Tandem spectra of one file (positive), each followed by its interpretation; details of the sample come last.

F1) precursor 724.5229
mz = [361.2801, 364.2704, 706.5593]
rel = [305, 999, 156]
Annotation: Best ion formula, uncertain: C41H75NO7P+. Elutes at 2581 s.

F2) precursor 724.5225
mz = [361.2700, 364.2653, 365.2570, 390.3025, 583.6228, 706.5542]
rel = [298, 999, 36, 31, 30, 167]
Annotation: Ion formula C41H75NO7P+; adduct and structure open. Elutes at 2520 s.

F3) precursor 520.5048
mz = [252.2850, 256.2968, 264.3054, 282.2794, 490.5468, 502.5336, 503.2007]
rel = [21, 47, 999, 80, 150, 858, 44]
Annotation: Ion formula C34H66NO2+; adduct and structure open. This scan alone may not settle the call. Some main peaks are unassigned, so the spectrum may be mixed. Elutes at 2635 s.

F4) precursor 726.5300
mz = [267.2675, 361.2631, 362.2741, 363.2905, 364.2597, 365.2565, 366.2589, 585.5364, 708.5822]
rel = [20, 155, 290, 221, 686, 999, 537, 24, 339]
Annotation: Best ion formula, uncertain: C41H75NO7P+. The selected precursor is its M+2 isotope peak. Elutes at 2554 s.

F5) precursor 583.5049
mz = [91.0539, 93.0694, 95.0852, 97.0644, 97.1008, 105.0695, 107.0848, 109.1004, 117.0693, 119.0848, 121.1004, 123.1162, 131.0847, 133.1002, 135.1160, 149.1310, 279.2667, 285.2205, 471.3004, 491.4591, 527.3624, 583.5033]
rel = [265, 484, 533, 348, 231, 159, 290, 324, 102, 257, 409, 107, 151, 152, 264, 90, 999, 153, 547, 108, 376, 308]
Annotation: Best ion formula, uncertain: C39H67O3+. Elutes at 2588 s.
Fragment ions: 91.0539 = C7H7+; 93.0694 = C7H9+; 95.0852 = C7H11+; 97.0644 = C6H9O+; 97.1008 = C7H13+; 105.0695 = C8H9+; 107.0848 = C8H11+; 109.1004 = C8H13+; 117.0693 = C9H9+; 119.0848 = C9H11+; 121.1004 = C9H13+; 123.1162 = C9H15+; 131.0847 = C10H11+; 133.1002 = C10H13+; 135.1160 = C10H15+; 149.1310 = C11H17+; 279.2667 = C19H35O+; 285.2205 = C20H29O+; 491.4591 = C36H59+ (C3H8O3 lost); 583.5033 = precursor

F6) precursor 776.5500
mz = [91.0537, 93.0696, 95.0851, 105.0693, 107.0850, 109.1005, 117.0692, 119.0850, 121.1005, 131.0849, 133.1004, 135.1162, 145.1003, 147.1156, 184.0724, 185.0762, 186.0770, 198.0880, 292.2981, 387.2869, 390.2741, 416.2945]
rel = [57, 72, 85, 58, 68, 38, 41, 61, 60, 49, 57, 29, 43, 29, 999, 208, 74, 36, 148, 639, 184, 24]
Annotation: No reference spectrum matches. No confident formula. By mass alone: 133.1004 C10H13+, 121.1005 C9H13+, 119.0850 C9H11+, 107.0850 C8H11+, 105.0693 C8H9+, 95.0851 C7H11+, 93.0696 C7H9+, 91.0537 C7H7+. Elutes at 2664 s.

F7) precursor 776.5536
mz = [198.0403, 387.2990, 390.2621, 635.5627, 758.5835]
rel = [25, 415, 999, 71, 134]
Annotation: Ion formula C45H79NO7P+; adduct and structure open. Likely class: Glycerophospholipids. This scan alone may not settle the call. Elutes at 2601 s.
Fragment ions: 387.2990 = C22H44O3P+; 390.2621 = C23H36NO4+

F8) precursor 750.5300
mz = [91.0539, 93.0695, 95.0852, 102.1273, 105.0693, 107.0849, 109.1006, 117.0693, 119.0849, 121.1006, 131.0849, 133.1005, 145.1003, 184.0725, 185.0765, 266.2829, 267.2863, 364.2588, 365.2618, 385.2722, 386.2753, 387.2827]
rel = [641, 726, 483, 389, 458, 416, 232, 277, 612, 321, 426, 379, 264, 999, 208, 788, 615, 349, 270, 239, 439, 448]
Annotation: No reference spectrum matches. No confident formula. By mass alone: 145.1003 C11H13+, 133.1005 C10H13+, 131.0849 C10H11+, 121.1006 C9H13+, 119.0849 C9H11+, 117.0693 C9H9+, 109.1006 C8H13+, 107.0849 C8H11+, 105.0693 C8H9+, 102.1273 C6H16N+, 95.0852 C7H11+, 93.0695 C7H9+, 91.0539 C7H7+. Often a marker: 91.0539 (benzyl or tropylium); isomers are possible. Elutes at 2533 s.

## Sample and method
Organism or sample type: Homo sapiens
Instrument: LTQ Orbitrap Velos
Preparation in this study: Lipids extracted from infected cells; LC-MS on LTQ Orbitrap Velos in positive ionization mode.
Dose: MOI 5
Material: cells
Method: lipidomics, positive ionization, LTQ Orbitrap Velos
Time: 48 h post-infection
Treatment: mock infection
Strain: 2B4
Project: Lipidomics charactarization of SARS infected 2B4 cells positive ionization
